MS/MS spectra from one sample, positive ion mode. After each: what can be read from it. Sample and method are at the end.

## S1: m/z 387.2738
(79.055, 34%)(C6H7+) (81.071, 60%)(C6H9+)
(89.060, 84%) (93.070, 61%)(C7H9+)
(95.050, 33%)(C6H7O+) (95.086, 100%)(C7H11+)
(105.070, 46%)(C8H9+) (107.086, 51%)(C8H11+)
(109.065, 36%)(C7H9O+) (119.086, 46%)(C9H11+)
(121.102, 61%)(C9H13+) (123.081, 38%)(C8H11O+)
(133.101, 42%)(C10H13+) (135.081, 40%)(C9H11O+)
(137.096, 35%)(C9H13O+) (145.102, 34%)(C11H13+)
(147.080, 37%)(C10H11O+) (147.117, 40%)(C11H15+)
(159.117, 34%)(C12H15+) (165.091, 37%)(C10H13O2+)
(171.117, 34%)(C13H15+) (173.096, 33%)(C12H13O+)
(233.117, 46%) (277.217, 98%)(C18H29O2+ loss of C3H10O4)
(284.259, 60%) (289.180, 35%)(C18H25O3+ loss of C3H14O3)
(327.157, 38%) (369.206, 51%)
Call: Tentative composition C21H39O6+. Retention time: 8.3 min.

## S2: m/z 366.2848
(81.071, 19%)(C6H9+) (95.086, 7%)(C7H11+)
(97.065, 10%)(C6H9O+) (99.081, 30%)(C6H11O+)
(101.097, 10%)(C6H13O+) (109.102, 10%)(C8H13+)
(115.076, 40%)(C6H11O2+) (117.091, 14%)(C6H13O2+)
(119.086, 8%)(C9H11+) (121.102, 7%)(C9H13+)
(140.037, 23%) (145.102, 8%)(C11H13+)
(157.101, 8%)(C12H13+) (157.122, 100%)(C9H17O2+)
(171.117, 7%)(C13H15+ loss of C5H25NO6) (193.086, 10%)
(243.159, 9%) (267.174, 7%)
(285.185, 20%) (295.170, 8%)
(303.159, 9%) (303.196, 11%)
(313.180, 34%) (331.153, 9%)
(331.191, 30%) (349.164, 13%)
(349.201, 18%) (349.259, 16%)(C18H37O6+ loss of NH3)
Call: Likely formula C18H36O6 ([M+NH4]+, ion C18H40NO6+). Retention time: 8.4 min.

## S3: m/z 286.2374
(81.071, 45%)(C6H9+) (85.065, 26%)(C5H9O+)
(93.070, 40%)(C7H9+ loss of C9H23NO3) (95.086, 68%)(C7H11+ loss of C9H21NO3)
(97.066, 30%)(C6H9O+ loss of C10H23NO2) (105.070, 26%)(C8H9+ loss of C8H23NO3)
(106.066, 65%)(C7H8N+ loss of C9H24O3) (107.086, 54%)(C8H11+ loss of C8H21NO3)
(109.102, 68%)(C8H13+ loss of C8H19NO3) (119.086, 28%)(C9H11+ loss of C7H21NO3)
(121.065, 38%)(C8H9O+ loss of C8H23NO2) (121.102, 45%)(C9H13+ loss of C7H19NO3)
(123.081, 28%)(C8H11O+ loss of C8H21NO2) (133.102, 42%)(C10H13+ loss of C6H19NO3)
(135.117, 55%)(C10H15+ loss of C6H17NO3) (145.101, 30%)(C11H13+ loss of C5H19NO3)
(153.128, 44%)(C10H17O+ loss of C6H15NO2) (158.190, 92%)(C10H24N+ loss of C6H8O3)
(204.182, 32%) (205.159, 43%)(C14H21O+ loss of C2H11NO2)
(223.168, 81%) (233.154, 59%)
(241.159, 34%) (250.189, 27%)
(251.165, 90%) (258.185, 100%)
(269.137, 30%) (269.175, 75%)
Call: Tentative composition C16H32NO3+. Retention time: 8.4 min.

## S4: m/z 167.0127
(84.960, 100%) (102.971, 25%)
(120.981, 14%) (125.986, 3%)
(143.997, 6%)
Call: Likely inorganic or metal-containing ion. Retention time: 8.4 min.

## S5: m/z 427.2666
(81.070, 19%)(C6H9+) (90.055, 28%)
(93.070, 14%)(C7H9+) (95.050, 10%)(C6H7O+)
(95.086, 22%)(C7H11+) (105.070, 13%)(C8H9+)
(107.086, 17%)(C8H11+) (109.065, 9%)(C7H9O+)
(109.102, 14%)(C8H13+) (111.081, 12%)(C7H11O+)
(121.102, 11%)(C9H13+) (123.081, 10%)(C8H11O+)
(123.117, 9%)(C9H15+) (131.085, 12%)(C10H11+)
(133.101, 16%)(C10H13+) (135.116, 10%)(C10H15+)
(145.101, 15%)(C11H13+) (147.117, 11%)(C11H15+)
(149.096, 9%)(C10H13O+) (157.101, 11%)(C12H13+)
(173.134, 9%) (209.133, 10%)(C16H17+)
(210.138, 9%) (211.147, 10%)
(227.144, 12%)(C16H19O+) (320.246, 16%)
(338.254, 22%) (427.265, 100%)(precursor)
Call: Likely formula C21H40O7 ([M+Na]+, ion C21H40NaO7+). Another ion of the same compound would help confirm this. Retention time: 8.4 min.

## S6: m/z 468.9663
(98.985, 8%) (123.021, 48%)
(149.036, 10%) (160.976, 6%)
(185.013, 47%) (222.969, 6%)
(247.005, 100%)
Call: Tentative composition C11H23Cl4O7P2+. Retention time: 8.4 min.
Ranked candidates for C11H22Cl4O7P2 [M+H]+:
- CC(COP(=O)(OCCCl)OCCCl)P(=O)(OCCCl)OCCCl 14%
- O=P(CCCOP(=O)(OCCCl)OCCCl)(OCCCl)OCCCl (in silico) 7%
- CC(C)(OP(=O)(OCCCl)OCCCl)P(=O)(OCCCl)OCCCl 5%
- other 74%

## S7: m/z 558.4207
(99.081, 4%)(C6H11O+) (101.097, 4%)
(115.076, 12%)(C6H11O2+) (117.091, 100%)(C6H13O2+)
(175.133, 41%)(C9H19O3+) (233.175, 15%)(C12H25O4+)
(291.216, 4%)
Call: [M+NH4]+ of C27H56O10; best candidate, uncertain: PPG (9), CC(O)COC(C)COC(C)COC(C)COC(C)COC(C)COC(C)COC(C)COC(C)CO. Retention time: 8.5 min.
Ranked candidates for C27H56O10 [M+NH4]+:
- PPG (9), CC(O)COC(C)COC(C)COC(C)COC(C)COC(C)COC(C)COC(C)COC(C)CO 67%
- other 33%

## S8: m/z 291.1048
(81.070, 5%)(C6H9+) (93.070, 5%)(C7H9+ loss of C9H10O3S)
(95.086, 6%)(C7H11+ loss of C9H8O3S) (99.045, 6%)(C5H7O2+ loss of C11H12OS)
(105.070, 5%)(C8H9+ loss of C8H10O3S) (107.086, 5%)(C8H11+ loss of C8H8O3S)
(109.065, 4%)(C7H9O+ loss of C9H10O2S) (119.086, 5%)(C9H11+ loss of C7H8O3S)
(121.101, 4%)(C9H13+ loss of C7H6O3S) (133.101, 5%)(C10H13+ loss of C6H6O3S)
(135.081, 4%)(C9H11O+ loss of C7H8O2S) (141.001, 11%)(C6H5O2S+ loss of C10H14O)
(145.101, 4%)(C11H13+ loss of C5H6O3S) (149.096, 5%)(C10H13O+ loss of C6H6O2S)
(151.076, 5%)(C9H11O2+ loss of C7H8OS) (163.112, 4%)(C11H15O+ loss of C5H4O2S)
(173.132, 4%)(C13H17+ loss of C3H2O3S) (185.132, 4%)(C14H17+ loss of C2H2O3S)
(189.128, 4%)(C13H17O+ loss of C3H2O2S) (197.063, 6%)(C10H13O2S+ loss of C6H6O)
(199.022, 5%) (217.032, 84%)(C12H9O2S+ loss of C4H10O)
(233.153, 5%) (245.154, 4%)
(273.094, 33%)(C16H17O2S+ loss of H2O) (273.148, 7%)
(273.184, 10%) (291.105, 100%)(precursor)
Call: Tentative composition C16H19O3S+. Retention time: 8.5 min.

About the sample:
Source given for the study: environmental samples
Instrument: Q Exactive
Study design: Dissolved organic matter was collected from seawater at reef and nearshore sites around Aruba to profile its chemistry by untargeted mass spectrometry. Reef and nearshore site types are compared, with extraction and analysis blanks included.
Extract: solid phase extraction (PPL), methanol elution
Method: C18 reverse phase, Q Exactive
Material: seawater dissolved organic matter
Depth (m): 11
Setting: nearshore
Title: DOM samples from Aruba 2019
MassIVE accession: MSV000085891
